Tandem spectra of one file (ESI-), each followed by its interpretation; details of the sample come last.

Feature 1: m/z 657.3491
59.012	3.0
71.013	2.4
83.049	4.1
101.023	2.8
163.112	3.7
165.128	2.6
183.138	5.8 (C11H19O2-)
209.118	100.0 (C12H17O3-)
210.121	7.1
211.133	89.6 (C12H19O3-)
212.137	5.4
227.128	13.4 (C12H19O4-)
235.082	3.4
253.093	9.0 (C9H17O8-)
447.223	2.5
Annotation: Likely formula C33H54O13 ([M-H]-, ion C33H53O13-). Collision energy 27.5.

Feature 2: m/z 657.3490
59.013	3.4
71.013	2.5
83.049	4.4
101.023	2.2
163.112	3.0
165.128	2.3
183.138	6.1 (C11H19O2-)
209.118	80.2 (C12H17O3-)
210.121	4.5
211.133	100.0 (C12H19O3-)
212.137	5.9
227.128	10.1 (C12H19O4-)
235.082	3.6
253.093	8.9 (C9H17O8-)
447.225	2.8
Annotation: Likely formula C33H54O13 ([M-H]-, ion C33H53O13-). Collision energy 27.5.

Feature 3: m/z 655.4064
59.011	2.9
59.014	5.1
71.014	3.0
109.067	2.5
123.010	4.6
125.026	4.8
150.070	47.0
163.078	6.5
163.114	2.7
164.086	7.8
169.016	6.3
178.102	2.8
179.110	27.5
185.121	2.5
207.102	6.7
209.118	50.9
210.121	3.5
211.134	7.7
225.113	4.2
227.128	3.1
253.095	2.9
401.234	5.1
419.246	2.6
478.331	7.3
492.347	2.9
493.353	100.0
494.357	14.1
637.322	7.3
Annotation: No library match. No formula scored well. Mass differences fit C6H10O5 to 493.353. Fragments with one fitting formula: 59.014 C2H3O2-. Collision energy 27.5.

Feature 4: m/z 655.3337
59.013	23.4
71.013	19.3 (C3H3O2-)
85.028	7.1
89.023	9.9
97.028	8.3
101.023	15.1
109.065	22.8
125.024	13.2 (C6H5O3-)
163.112	13.3 (C11H15O-)
169.013	9.5
171.102	10.7 (C9H15O3-)
185.118	19.7 (C10H17O3-)
207.102	57.5 (C12H15O3-)
209.118	17.9 (C12H17O3-)
211.133	100.0 (C12H19O3-)
225.113	33.4 (C12H17O4-)
253.092	11.3
373.240	10.6
383.223	26.4 (C24H31O4-)
391.250	7.6 (C23H35O5-)
401.233	45.0 (C24H33O5-)
419.243	17.9 (C24H35O6-)
461.203	9.1 (C21H33O11-)
609.327	7.0 (C32H49O11- (loss of CH2O2))
619.313	8.2 (C33H47O11- (loss of 2 H2O))
637.324	79.4 (C33H49O12- (loss of H2O))
638.328	14.6
655.332	59.5 (C33H51O13- precursor)
Annotation: Best ion formula, uncertain: C33H51O13-. Collision energy 27.5.

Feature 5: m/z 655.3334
59.013	13.5
71.013	8.7
89.023	5.2
97.028	6.2
101.023	6.3
109.065	21.5
163.112	14.1
181.123	3.5
183.139	8.9 (C11H19O2-)
185.118	5.1 (C10H17O3-)
207.102	57.4 (C12H15O3-)
208.105	4.0
209.118	6.4 (C12H17O3-)
211.133	100.0 (C12H19O3-)
212.137	7.7
225.113	26.8 (C12H17O4-)
235.082	4.9 (C9H15O7-)
253.093	9.8 (C9H17O8-)
373.238	5.5 (C23H33O4-)
383.222	7.6 (C24H31O4-)
391.249	4.6 (C23H35O5-)
401.233	16.9 (C24H33O5-)
419.244	8.4 (C24H35O6-)
461.203	8.5 (C21H33O11-)
609.331	3.8
637.323	28.8 (C33H49O12- (loss of H2O))
638.326	5.0
655.333	28.6 (C33H51O13- precursor)
Annotation: Best ion formula, uncertain: C33H51O13-. Collision energy 27.5.

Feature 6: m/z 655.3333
59.012	7.0
71.012	4.8
83.049	3.2
89.023	2.8
101.023	5.4
109.065	7.0
113.023	3.0
161.045	2.1
163.112	6.2
183.138	2.2
185.117	3.8
207.102	16.8 (C12H15O3-)
209.118	100.0 (C12H17O3-)
210.121	5.6
211.133	27.4 (C12H19O3-)
225.113	9.8 (C12H17O4-)
227.128	7.3 (C12H19O4-)
235.082	3.7
253.093	7.5 (C9H17O8-)
373.238	2.9
383.223	6.1 (C24H31O4-)
391.249	3.1
401.233	12.1 (C24H33O5-)
419.243	3.6
461.204	3.4
637.323	19.0 (C33H49O12- (loss of H2O))
638.326	3.9
655.334	9.0 (C33H51O13- precursor)
Annotation: Best ion formula, uncertain: C33H51O13-. Collision energy 27.5.

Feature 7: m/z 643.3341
59.013	3.9
71.013	2.9
83.049	3.5
101.023	3.2
163.112	3.2
169.123	6.6 (C10H17O2-)
197.118	100.0 (C11H17O3-)
198.121	5.7
209.118	91.0 (C12H17O3-)
210.121	5.4
227.128	13.1 (C12H19O4-)
235.082	3.2
253.093	9.7 (C9H17O8-)
433.207	2.8
Annotation: Likely formula C32H52O13 ([M-H]-, ion C32H51O13-). Collision energy 27.5.

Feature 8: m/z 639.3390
59.012	44.0
71.013	33.0
83.049	13.6
85.028	8.4
87.007	9.6
89.023	15.2
101.023	22.1
111.080	9.5
113.024	9.9 (C5H5O3-)
125.096	12.0
136.052	12.6 (C8H8O2-•)
161.044	7.3
165.091	7.4
171.102	99.2 (C9H15O3-)
209.118	95.2 (C12H17O3-)
211.134	100.0 (C12H19O3-)
233.154	29.1 (C15H21O2-)
235.082	16.2
249.150	46.1 (C15H21O3-)
253.092	14.5 (C9H17O8-)
341.247	6.9
385.239	37.0 (C24H33O4-)
403.249	57.5 (C24H35O5-)
421.260	18.8 (C24H37O6-)
477.319	7.1
621.328	75.7 (C33H49O11- (loss of H2O))
622.332	13.2
639.337	61.2 (C33H51O12- precursor)
Annotation: Best ion formula, uncertain: C33H51O12-. Collision energy 27.5.

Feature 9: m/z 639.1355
107.013	2.4
151.003	9.1
161.023	2.7
163.003	2.4
178.998	5.8
227.034	3.5
243.030	10.1 (C13H7O5-)
255.030	26.4
256.033	2.2
271.025	52.3
272.029	6.1
299.020	2.8
300.027	100.0 (C15H8O7-•)
301.034	39.3
302.038	3.0
315.051	3.9
463.088	46.1 (C21H19O12-)
464.090	4.7
477.104	2.2
639.135	34.6 (C31H27O15- precursor)
Annotation: Tentatively Quercetin-3-O-(6"-feruloyl)-.beta.-galactopyranoside, COc1cc(C=CC(=O)OCC2OC(Oc3c(-c4ccc(O)c(O)c4)oc4cc(O)cc(O)c4c3=O)C(O)C(O)C2O)ccc1O or a related isomer (C31H28O15, [M-H]-). Likely class: Flavonoids. Collision energy 27.5.
Chance of each structure for C31H28O15 [M-H]-: 0.38 Quercetin-3-O-(6"-feruloyl)-.beta.-galactopyranoside, COc1cc(C=CC(=O)OCC2OC(Oc3c(-c4ccc(O)c(O)c4)oc4cc(O)cc(O)c4c3=O)C(O)C(O)C2O)ccc1O; 0.03 COc1ccc(C=CC(=O)OCC2OC(Oc3c(-c4ccc(O)c(O)c4)oc4cc(O)cc(O)c4c3=O)C(O)C(O)C2O)cc1O (in silico); 0.59 other

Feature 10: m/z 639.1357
107.013	4.0
121.028	2.2
151.003	14.1
161.024	3.0
163.002	2.8
178.998	6.8
227.035	3.4
243.030	11.2 (C13H7O5-)
254.022	2.1
255.030	29.1
256.034	2.2
271.025	58.6
272.029	6.2
299.019	2.9
300.027	100.0 (C15H8O7-•)
301.035	47.5
302.039	2.8
315.050	3.2
323.077	2.2
463.088	45.8 (C21H19O12-)
464.091	4.9
477.102	3.0
639.135	43.3 (C31H27O15- precursor)
Annotation: Tentatively Quercetin-3-O-(6"-feruloyl)-.beta.-galactopyranoside, COc1cc(C=CC(=O)OCC2OC(Oc3c(-c4ccc(O)c(O)c4)oc4cc(O)cc(O)c4c3=O)C(O)C(O)C2O)ccc1O or a related isomer (C31H28O15, [M-H]-). Likely class: Flavonoids. Collision energy 27.5.
Chance of each structure for C31H28O15 [M-H]-: 0.38 Quercetin-3-O-(6"-feruloyl)-.beta.-galactopyranoside, COc1cc(C=CC(=O)OCC2OC(Oc3c(-c4ccc(O)c(O)c4)oc4cc(O)cc(O)c4c3=O)C(O)C(O)C2O)ccc1O; 0.03 COc1ccc(C=CC(=O)OCC2OC(Oc3c(-c4ccc(O)c(O)c4)oc4cc(O)cc(O)c4c3=O)C(O)C(O)C2O)cc1O (in silico); 0.59 other

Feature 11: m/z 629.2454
59.013	100.0
71.013	3.6
87.008	3.4
107.013	4.7
115.003	3.4
123.008	5.4
125.023	23.8
163.003	3.1
165.019	18.7 (C8H5O4-)
166.063	3.7
166.998	4.4
169.013	33.8
175.024	7.5 (C6H7O6-)
179.034	13.0 (C9H7O4-)
180.042	10.4 (C9H8O4-•)
194.058	3.8
195.066	17.6 (C10H11O4-)
225.077	21.8 (C11H13O5-)
275.019	4.1 (C13H7O7-)
287.020	3.5
300.999	23.7
329.103	19.2 (C18H17O6-)
344.127	15.7 (C19H20O6-•)
359.150	68.6 (C20H23O6-)
360.153	6.5
407.171	30.8 (C21H27O8-)
408.174	3.8
467.036	4.9
Annotation: Likely formula C27H38O13 ([M+CH3COO]-, ion C29H41O15-). Collision energy 27.5.

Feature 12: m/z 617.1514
59.013	14.4
89.023	17.6
96.959	7.1
107.012	8.6
111.008	7.4
123.008	11.5
125.023	21.8
139.003	10.0
151.003	17.6
160.039	20.1
161.044	8.1
169.014	24.0 (C7H5O5-)
178.997	15.9
211.061	8.4 (C10H11O5-)
227.034	9.6
243.030	14.3 (C13H7O5-)
255.030	15.3
271.024	49.5
272.031	11.4
287.020	16.3
299.020	33.1
299.991	8.7
300.027	31.1 (C15H8O7-•)
300.999	26.6
301.035	22.0 (C15H9O7-)
316.022	54.2 (C15H8O8-•)
317.030	35.5 (C15H9O8-)
617.151	100.0 (C29H29O15- precursor)
Annotation: Likely formula C29H30O15 ([M-H]-, ion C29H29O15-). Collision energy 27.5.

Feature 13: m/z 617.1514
59.013	14.4
89.023	17.6
96.959	7.1
107.012	8.6
111.008	7.4
123.008	11.5
125.023	21.8
139.003	10.0
151.003	17.6
160.039	20.1
161.044	8.1
169.014	24.0 (C7H5O5-)
178.997	15.9
211.061	8.4 (C10H11O5-)
227.034	9.6
243.030	14.3 (C13H7O5-)
255.030	15.3
271.024	49.5
272.031	11.4
287.020	16.3
299.020	33.1
299.991	8.7
300.027	31.1 (C15H8O7-•)
300.999	26.6
301.035	22.0 (C15H9O7-)
316.022	54.2 (C15H8O8-•)
317.030	35.5 (C15H9O8-)
617.151	100.0 (C29H29O15- precursor)
Annotation: Likely formula C29H30O15 ([M-H]-, ion C29H29O15-). Collision energy 27.5.

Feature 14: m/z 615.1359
59.013	5.5
107.013	3.5
123.008	4.9
125.023	8.4
137.023	8.0
151.003	9.2
165.019	38.2 (C8H5O4-)
169.013	12.8 (C7H5O5-)
179.034	10.0 (C9H7O4-)
180.042	23.1 (C9H8O4-•)
195.066	30.9 (C10H11O4-)
210.053	4.7
225.076	22.4 (C11H13O5-)
270.988	20.3
271.024	6.0
298.984	21.3
299.992	100.0
300.027	12.7
300.996	12.1
301.035	17.1 (C15H9O7-)
314.007	15.1
315.015	90.2
316.017	7.7
359.151	7.2
371.150	4.4 (C21H23O6-)
463.087	6.0
567.223	14.9
615.133	55.7 (C29H27O15- precursor)
Annotation: Best ion formula, uncertain: C29H27O15-. Collision energy 27.5.

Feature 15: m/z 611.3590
59.013	3.2
97.029	4.0
99.044	3.1
121.101	25.9
123.044	4.2
125.096	8.8
135.081	4.0
137.060	4.4
137.096	4.6 (C9H13O-)
141.055	4.3 (C7H9O3-)
153.091	13.2
155.071	10.0
163.112	6.5
165.091	39.4 (C10H13O2-)
171.102	17.7 (C9H15O3-)
185.117	9.5
191.143	10.3 (C13H19O-)
207.103	4.4 (C12H15O3-)
209.118	10.7 (C12H17O3-)
225.112	4.0
245.191	24.5 (C17H25O-)
289.148	3.5
289.181	95.1 (C18H25O3-)
290.185	8.0
307.192	100.0 (C18H27O4-)
308.195	11.9
325.202	30.6 (C18H29O5-)
326.208	4.1
Annotation: Best ion formula, uncertain: C36H51O8-. Collision energy 27.5.

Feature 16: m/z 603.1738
59.013	15.5
61.987	6.0
71.013	8.3
89.023	3.7
96.959	4.0
101.023	5.2
107.013	5.7
113.024	3.7
123.008	4.5
125.024	10.1 (C6H5O3-)
151.003	13.3
163.003	3.0
169.014	9.3 (C7H5O5-)
178.999	5.7
226.027	8.3
227.035	6.8 (C13H7O4-)
243.030	23.5 (C13H7O5-)
254.021	7.8
255.030	22.7
271.025	100.0
272.030	11.1
300.027	90.8 (C15H8O7-•)
301.035	37.9
302.039	3.6
381.228	39.3
463.088	11.0 (C21H19O12-)
505.101	3.9
603.173	93.1 (C29H31O14- precursor)
Annotation: Likely formula C29H32O14 ([M-H]-, ion C29H31O14-). Collision energy 27.5.
Chance of each structure for C29H32O14 [M-H]-: 0.11 O=C(CC1(O)CCCCC1)OCC1OC(Oc2c(-c3ccc(O)c(O)c3)oc3cc(O)cc(O)c3c2=O)C(O)C(O)C1O (in silico); 0.89 other

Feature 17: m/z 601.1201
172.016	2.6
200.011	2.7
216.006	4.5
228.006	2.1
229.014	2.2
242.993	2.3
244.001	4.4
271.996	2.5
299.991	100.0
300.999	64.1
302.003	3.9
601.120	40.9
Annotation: Best ion formula, uncertain: C28H25O15-. Collision energy 27.5.

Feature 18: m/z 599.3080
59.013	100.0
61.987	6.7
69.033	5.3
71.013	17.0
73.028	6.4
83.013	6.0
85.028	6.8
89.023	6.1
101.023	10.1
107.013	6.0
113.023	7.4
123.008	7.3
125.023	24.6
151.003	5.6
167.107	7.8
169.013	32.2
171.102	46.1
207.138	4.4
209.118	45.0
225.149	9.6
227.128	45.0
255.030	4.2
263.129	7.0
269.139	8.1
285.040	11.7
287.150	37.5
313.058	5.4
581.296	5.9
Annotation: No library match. Formula candidates: C31H43N4O8- (97% of fragment height). Collision energy 27.5.

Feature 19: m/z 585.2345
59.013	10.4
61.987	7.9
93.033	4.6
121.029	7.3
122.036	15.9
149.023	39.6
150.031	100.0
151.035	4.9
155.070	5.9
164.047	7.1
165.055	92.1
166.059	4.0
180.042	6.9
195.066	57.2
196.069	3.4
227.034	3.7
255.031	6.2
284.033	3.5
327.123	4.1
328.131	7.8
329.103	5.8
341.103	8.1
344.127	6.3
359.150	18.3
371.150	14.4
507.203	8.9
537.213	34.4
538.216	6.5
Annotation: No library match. No formula scored well. Fragments with one fitting formula: 150.031 C6H4N3O2-, 122.036 C5H4N3O-. Collision energy 27.5.

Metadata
Organism listed for the study: Triadica sebifera
Mass spectrometer: Q Exactive
Data set: Reference metabolome of Triadica sebifera, several tissues, redundant spectra removed
